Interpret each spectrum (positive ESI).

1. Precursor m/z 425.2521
425.2528 [100] [C23H37O7+ precursor] 163.1120 [20] [C11H15O+] 107.0856 [17] [C8H11+] 227.1281 [16] [C12H19O4+] 95.0854 [16] [C7H11+] 209.1154 [15] 81.0701 [14] [C6H9+] 99.0440 [13] [C5H7O2+] 125.0961 [12] 145.1014 [10] [C11H13+] 109.0649 [10] [C7H9O+] 123.0804 [9] 121.1012 [9] 93.0698 [9] [C7H9+] 149.0964 [9] [C10H13O+] 135.1168 [9] [C10H15+] 71.0494 [8] [C4H7O+] 155.1072 [8] [C9H15O2+] 95.0494 [8] [C6H7O+] 83.0494 [8] [C5H7O+] 135.0806 [8] 165.0916 [7] [C10H13O2+] 97.0650 [7] [C6H9O+] 159.1173 [7] [C12H15+] 127.1120 [7] [C8H15O+] 109.1014 [7] [C8H13+] 147.1174 [7] [C11H15+] 105.0701 [7] [C8H9+] 119.0858 [7] [C9H11+] 133.1012 [7] 83.0858 [6] [C6H11+] 127.0755 [6] [C7H11O2+] 97.1015 [6] [C7H13+] 161.0969 [6] [C11H13O+] 55.0550 [6] [C4H7+] 183.1022 [6] [C10H15O3+]
-> Ion C23H37O7+, likely [M+H]+ of C23H36O7; structure open. Observed at 4.2 min.

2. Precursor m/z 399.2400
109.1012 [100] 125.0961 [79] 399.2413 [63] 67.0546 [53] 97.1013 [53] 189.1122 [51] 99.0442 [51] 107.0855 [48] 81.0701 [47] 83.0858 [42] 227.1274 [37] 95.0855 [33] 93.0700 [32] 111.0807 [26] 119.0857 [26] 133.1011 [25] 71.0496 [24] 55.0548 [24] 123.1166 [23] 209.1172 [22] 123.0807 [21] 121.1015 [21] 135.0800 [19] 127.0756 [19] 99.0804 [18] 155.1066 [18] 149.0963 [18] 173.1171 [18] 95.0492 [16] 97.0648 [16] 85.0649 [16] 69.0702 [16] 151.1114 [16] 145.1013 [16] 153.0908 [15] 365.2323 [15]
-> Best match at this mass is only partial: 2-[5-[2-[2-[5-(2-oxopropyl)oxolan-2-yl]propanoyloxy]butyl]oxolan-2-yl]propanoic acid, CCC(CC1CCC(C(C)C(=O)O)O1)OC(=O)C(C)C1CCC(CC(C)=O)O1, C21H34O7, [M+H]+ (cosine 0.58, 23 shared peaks). Candidate ion formulas, none certain: C22H31N4O3+ 0.13. By mass alone: 149.0963 C10H13O+, 145.1013 C11H13+, 127.0756 C7H11O2+, 123.1166 C9H15+, 119.0857 C9H11+, 111.0807 C7H11O+, 109.1012 C8H13+, 107.0855 C8H11+, 97.1013 C7H13+, 95.0855 C7H11+, 93.0700 C7H9+, 85.0649 C5H9O+, 83.0858 C6H11+, 81.0701 C6H9+, 71.0496 C4H7O+, 69.0702 C5H9+, 67.0546 C5H7+, 55.0548 C4H7+. Observed at 4.2 min.

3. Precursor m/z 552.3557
552.3540 [100] [C30H50NO8+ precursor] 290.2108 [57] [C18H28NO2+] 125.0962 [19] 97.1014 [11] [C7H13+] 335.1841 [9] [C19H27O5+] 107.0858 [9] [C8H11+] 308.2233 [7] [C18H30NO3+] 99.0442 [7] [C5H7O2+] 382.2609 [7] [C21H36NO5+] 189.1123 [7] [C9H17O4+] 123.0806 [6] 135.0807 [6] 165.0903 [6] [C10H13O2+] 55.0548 [5] [C4H7+] 227.1279 [5] [C12H19O4+] 121.1015 [5] 109.0650 [5] [C7H9O+] 245.1378 [5] [C12H21O5+] 93.0702 [5] [C7H9+] 111.0806 [5] [C7H11O+] 133.1018 [5] 149.0964 [5] [C10H13O+] 81.0702 [3] [C6H9+] 416.2388 [3] 83.0858 [3] [C6H11+] 109.1014 [3] [C8H13+] 119.0860 [3] [C9H11+] 95.0857 [3] [C7H11+] 69.0339 [3] [C4H5O+] 153.0916 [2] [C9H13O2+] 127.0751 [2] [C7H11O2+] 83.0493 [2] [C5H7O+] 137.0959 [2] [C9H13O+] 143.1067 [2] [C8H15O2+] 336.1880 [2] 95.0494 [2]
-> Ion formula probably C30H50NO8+. This scan alone may not settle the call. Observed at 4.2 min.

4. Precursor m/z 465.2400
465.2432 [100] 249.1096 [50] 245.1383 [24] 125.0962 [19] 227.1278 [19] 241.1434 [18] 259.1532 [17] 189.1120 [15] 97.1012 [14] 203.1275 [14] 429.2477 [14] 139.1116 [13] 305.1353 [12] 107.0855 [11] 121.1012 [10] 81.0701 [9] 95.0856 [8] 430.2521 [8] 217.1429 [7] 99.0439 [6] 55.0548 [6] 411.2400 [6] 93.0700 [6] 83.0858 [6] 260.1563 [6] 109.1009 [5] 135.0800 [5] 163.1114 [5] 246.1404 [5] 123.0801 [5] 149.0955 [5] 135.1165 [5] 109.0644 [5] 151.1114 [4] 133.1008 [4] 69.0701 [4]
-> By mass alone: 135.1165 C10H15+, 109.1009 C8H13+, 107.0855 C8H11+, 97.1012 C7H13+, 95.0856 C7H11+, 93.0700 C7H9+, 83.0858 C6H11+, 81.0701 C6H9+, 69.0701 C5H9+, 55.0548 C4H7+. Observed at 4.2 min.

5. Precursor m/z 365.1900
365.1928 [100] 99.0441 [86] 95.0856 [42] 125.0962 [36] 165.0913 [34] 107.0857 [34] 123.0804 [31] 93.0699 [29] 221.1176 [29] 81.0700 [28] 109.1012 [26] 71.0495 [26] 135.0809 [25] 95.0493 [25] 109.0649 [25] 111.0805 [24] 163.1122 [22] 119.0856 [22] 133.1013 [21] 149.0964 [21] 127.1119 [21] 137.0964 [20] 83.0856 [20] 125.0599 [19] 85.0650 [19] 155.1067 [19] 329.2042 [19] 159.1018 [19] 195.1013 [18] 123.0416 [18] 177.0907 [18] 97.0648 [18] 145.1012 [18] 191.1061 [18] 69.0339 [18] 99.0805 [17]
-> Candidate ion formulas, none certain: C19H29N2O3S+ 0.12. By mass alone: 163.1122 C11H15O+, 159.1018 C8H15O3+, 149.0964 C10H13O+, 145.1012 C11H13+, 137.0964 C9H13O+, 125.0599 C7H9O2+, 119.0856 C9H11+, 109.1012 C8H13+, 107.0857 C8H11+, 95.0856 C7H11+, 95.0493 C6H7O+, 93.0699 C7H9+, 85.0650 C5H9O+, 83.0856 C6H11+, 81.0700 C6H9+, 71.0495 C4H7O+, 69.0339 C4H5O+. Observed at 4.2 min.

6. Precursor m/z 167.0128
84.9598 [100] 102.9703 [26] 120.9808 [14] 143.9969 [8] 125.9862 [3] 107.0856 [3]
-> Reads as inorganic or metal-containing ion. Observed at 4.2 min.

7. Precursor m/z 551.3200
125.0961 [100] 551.3211 [96] [C30H47O9+ precursor] 83.0857 [90] [C6H11+] 213.1122 [87] [C11H17O4+] 227.1283 [84] [C12H19O4+] 189.1119 [81] [C9H17O4+] 97.1013 [78] [C7H13+] 175.0968 [69] [C8H15O4+] 335.1823 [63] 111.0804 [57] [C7H11O+] 143.0705 [54] [C7H11O3+] 245.1383 [50] [C12H21O5+] 415.2324 [45] [C21H35O8+] 107.0857 [42] [C8H11+] 251.1263 [42] 199.0964 [41] [C10H15O4+] 355.2119 [40] [C19H31O6+] 231.1231 [37] [C11H19O5+] 99.0441 [32] [C5H7O2+] 165.0911 [29] [C10H13O2+] 97.0648 [29] [C6H9O+] 109.0649 [28] [C7H9O+] 69.0703 [27] [C5H9+] 93.0699 [27] [C7H9+] 387.2028 [27] [C19H31O8+] 373.2233 [26] [C19H33O7+] 184.0734 [25] [C9H12O4+•] 341.1964 [24] [C18H29O6+] 104.1073 [23] 359.2077 [23] [C18H31O7+] 123.0804 [23] 153.0913 [23] [C9H13O2+] 55.0548 [22] [C4H7+] 345.1533 [22] [C16H25O8+] 157.0866 [21] [C8H13O3+] 143.1066 [21] [C8H15O2+]
-> Ion C30H47O9+, likely [M+H-H2O]+ of C30H48O10; structure open. This scan alone may not settle the call. Observed at 4.2 min.

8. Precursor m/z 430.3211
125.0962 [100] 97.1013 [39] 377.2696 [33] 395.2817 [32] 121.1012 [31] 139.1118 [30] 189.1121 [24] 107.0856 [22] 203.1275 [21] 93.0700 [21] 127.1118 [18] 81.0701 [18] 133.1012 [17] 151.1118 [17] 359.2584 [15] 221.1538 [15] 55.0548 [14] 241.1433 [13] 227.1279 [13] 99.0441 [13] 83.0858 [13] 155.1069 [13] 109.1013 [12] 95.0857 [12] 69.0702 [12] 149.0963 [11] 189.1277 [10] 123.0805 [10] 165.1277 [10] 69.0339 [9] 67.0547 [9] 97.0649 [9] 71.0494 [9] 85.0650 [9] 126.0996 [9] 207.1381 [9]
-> By mass alone: 165.1277 C11H17O+, 155.1069 C9H15O2+, 149.0963 C10H13O+, 109.1013 C8H13+, 107.0856 C8H11+, 97.1013 C7H13+, 95.0857 C7H11+, 93.0700 C7H9+, 85.0650 C5H9O+, 83.0858 C6H11+, 81.0701 C6H9+, 71.0494 C4H7O+, 69.0702 C5H9+, 69.0339 C4H5O+, 67.0547 C5H7+, 55.0548 C4H7+. Observed at 4.2 min.

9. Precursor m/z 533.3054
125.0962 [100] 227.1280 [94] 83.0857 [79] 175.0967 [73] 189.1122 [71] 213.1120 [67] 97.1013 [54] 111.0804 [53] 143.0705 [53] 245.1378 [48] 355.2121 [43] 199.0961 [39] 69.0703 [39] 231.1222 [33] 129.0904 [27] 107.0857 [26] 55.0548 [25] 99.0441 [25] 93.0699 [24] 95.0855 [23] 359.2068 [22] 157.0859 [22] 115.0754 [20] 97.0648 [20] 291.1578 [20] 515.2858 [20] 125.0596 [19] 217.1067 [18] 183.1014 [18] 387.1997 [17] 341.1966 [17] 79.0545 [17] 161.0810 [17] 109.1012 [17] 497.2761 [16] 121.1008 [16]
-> Candidate ion formulas, none certain: C25H45N2O10+ 0.09. By mass alone: 143.0705 C7H11O3+, 109.1012 C8H13+, 107.0857 C8H11+, 97.1013 C7H13+, 95.0855 C7H11+, 93.0699 C7H9+, 83.0857 C6H11+, 79.0545 C6H7+, 69.0703 C5H9+, 55.0548 C4H7+. Observed at 4.2 min.

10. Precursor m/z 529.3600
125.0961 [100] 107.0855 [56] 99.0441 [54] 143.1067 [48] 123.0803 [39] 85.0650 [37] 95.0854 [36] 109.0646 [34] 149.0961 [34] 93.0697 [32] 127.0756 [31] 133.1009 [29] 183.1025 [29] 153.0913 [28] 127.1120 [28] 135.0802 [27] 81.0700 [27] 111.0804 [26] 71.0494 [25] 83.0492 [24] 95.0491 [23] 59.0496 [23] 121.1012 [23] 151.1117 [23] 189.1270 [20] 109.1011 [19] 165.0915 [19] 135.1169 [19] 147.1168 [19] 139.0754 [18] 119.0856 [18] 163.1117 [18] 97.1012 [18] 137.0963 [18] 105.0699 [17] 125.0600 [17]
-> Candidate ion formulas, none certain: C26H49N4O7+ 0.13. By mass alone: 147.1168 C11H15+, 135.1169 C10H15+, 127.1120 C8H15O+, 127.0756 C7H11O2+, 125.0600 C7H9O2+, 119.0856 C9H11+, 109.1011 C8H13+, 107.0855 C8H11+, 105.0699 C8H9+, 97.1012 C7H13+, 95.0854 C7H11+, 93.0697 C7H9+, 85.0650 C5H9O+, 81.0700 C6H9+, 71.0494 C4H7O+, 59.0496 C3H7O+. Observed at 4.2 min.

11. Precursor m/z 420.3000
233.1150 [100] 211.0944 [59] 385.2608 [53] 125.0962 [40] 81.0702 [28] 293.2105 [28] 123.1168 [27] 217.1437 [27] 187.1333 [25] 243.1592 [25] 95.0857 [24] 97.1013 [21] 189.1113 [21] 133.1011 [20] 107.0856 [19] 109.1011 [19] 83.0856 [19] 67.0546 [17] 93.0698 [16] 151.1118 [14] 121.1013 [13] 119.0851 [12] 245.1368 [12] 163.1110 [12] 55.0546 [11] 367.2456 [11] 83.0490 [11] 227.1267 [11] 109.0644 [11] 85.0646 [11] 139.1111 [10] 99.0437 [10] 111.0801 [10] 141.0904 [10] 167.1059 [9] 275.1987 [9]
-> By mass alone: 123.1168 C9H15+, 119.0851 C9H11+, 109.1011 C8H13+, 107.0856 C8H11+, 97.1013 C7H13+, 95.0857 C7H11+, 93.0698 C7H9+, 83.0856 C6H11+, 81.0702 C6H9+, 67.0546 C5H7+, 55.0546 C4H7+. Observed at 4.2 min.

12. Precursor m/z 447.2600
241.1436 [100] [C13H21O4+] 227.1280 [87] [C12H19O4+] 429.2485 [73] [C22H37O8+ (H2O lost)] 125.0961 [71] 139.1118 [64] [C9H15O+] 203.1278 [60] [C10H19O4+] 189.1122 [57] [C9H17O4+] 97.1012 [54] [C7H13+] 121.1012 [46] 411.2377 [37] [C22H35O7+ (2 H2O lost)] 259.1537 [36] [C13H23O5+] 245.1381 [34] [C12H21O5+] 81.0701 [26] [C6H9+] 107.0856 [21] [C8H11+] 93.0699 [17] [C7H9+] 83.0857 [15] [C6H11+] 69.0703 [15] [C5H9+] 95.0855 [13] [C7H11+] 97.0647 [13] [C6H9O+] 55.0548 [12] [C4H7+] 67.0546 [12] [C5H7+] 149.0961 [11] [C10H13O+] 171.1023 [10] [C9H15O3+] 109.1012 [10] [C8H13+] 123.0805 [9] 83.0492 [9] [C5H7O+] 79.0543 [9] [C6H7+] 153.0910 [9] [C9H13O2+] 135.0804 [8] 133.0653 [8] [C9H9O+] 99.0443 [7] [C5H7O2+] 111.1168 [7] [C8H15+] 111.0808 [7] [C7H11O+] 109.0652 [7] [C7H9O+] 185.1180 [7] [C10H17O3+] 85.0648 [6] [C5H9O+]
-> Ion formula probably C22H39O9+. Observed at 4.2 min.

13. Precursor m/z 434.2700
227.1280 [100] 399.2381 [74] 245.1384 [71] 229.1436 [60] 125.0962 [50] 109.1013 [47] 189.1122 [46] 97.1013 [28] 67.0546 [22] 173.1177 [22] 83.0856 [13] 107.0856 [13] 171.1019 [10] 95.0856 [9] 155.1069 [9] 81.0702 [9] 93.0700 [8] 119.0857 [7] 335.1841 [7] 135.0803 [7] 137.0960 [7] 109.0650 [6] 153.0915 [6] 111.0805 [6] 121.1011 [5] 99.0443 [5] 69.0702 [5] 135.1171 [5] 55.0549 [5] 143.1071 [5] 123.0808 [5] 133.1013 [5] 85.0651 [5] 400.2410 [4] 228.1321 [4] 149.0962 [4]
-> By mass alone: 173.1177 C9H17O3+, 171.1019 C9H15O3+, 155.1069 C9H15O2+, 135.1171 C10H15+, 119.0857 C9H11+, 109.1013 C8H13+, 109.0650 C7H9O+, 107.0856 C8H11+, 99.0443 C5H7O2+, 97.1013 C7H13+, 95.0856 C7H11+, 93.0700 C7H9+, 83.0856 C6H11+, 81.0702 C6H9+, 69.0702 C5H9+, 67.0546 C5H7+, 55.0549 C4H7+. Observed at 4.2 min.

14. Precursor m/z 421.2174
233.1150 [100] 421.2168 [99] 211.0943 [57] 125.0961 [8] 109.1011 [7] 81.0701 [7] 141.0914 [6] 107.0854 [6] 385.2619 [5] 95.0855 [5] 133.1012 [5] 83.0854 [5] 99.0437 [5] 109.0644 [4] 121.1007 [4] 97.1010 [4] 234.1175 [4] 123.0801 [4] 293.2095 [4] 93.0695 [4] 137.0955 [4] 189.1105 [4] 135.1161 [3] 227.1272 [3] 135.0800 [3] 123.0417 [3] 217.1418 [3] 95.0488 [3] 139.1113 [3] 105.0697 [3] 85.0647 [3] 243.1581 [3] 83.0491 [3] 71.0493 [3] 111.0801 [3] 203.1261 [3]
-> By mass alone: 141.0914 C8H13O2+, 109.1011 C8H13+, 107.0854 C8H11+, 95.0855 C7H11+, 81.0701 C6H9+. Observed at 4.3 min.

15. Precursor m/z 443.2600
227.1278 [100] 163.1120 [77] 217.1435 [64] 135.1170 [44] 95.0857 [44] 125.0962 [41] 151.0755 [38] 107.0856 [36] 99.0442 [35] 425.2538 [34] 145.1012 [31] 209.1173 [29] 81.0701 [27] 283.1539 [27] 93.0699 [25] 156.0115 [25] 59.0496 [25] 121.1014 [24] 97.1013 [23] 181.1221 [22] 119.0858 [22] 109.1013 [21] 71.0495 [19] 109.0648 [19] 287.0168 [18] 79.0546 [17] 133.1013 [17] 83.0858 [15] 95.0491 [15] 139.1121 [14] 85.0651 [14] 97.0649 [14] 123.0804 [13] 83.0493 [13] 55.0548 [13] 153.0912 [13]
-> By mass alone: 163.1120 C11H15O+, 145.1012 C11H13+, 139.1121 C9H15O+, 135.1170 C10H15+, 119.0858 C9H11+, 109.1013 C8H13+, 107.0856 C8H11+, 97.1013 C7H13+, 95.0857 C7H11+, 93.0699 C7H9+, 85.0651 C5H9O+, 83.0858 C6H11+, 83.0493 C5H7O+, 81.0701 C6H9+, 79.0546 C6H7+, 71.0495 C4H7O+, 59.0496 C3H7O+, 55.0548 C4H7+. Observed at 4.3 min.

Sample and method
Organism: Homo sapiens
Acquired on: Q Exactive
Clinical group: healthy
Method: C18 positive ESI, Q Exactive
Material: arm skin
Extract: ethanol-water (9:1)
Data set: Amerindians UrbanizationGradient
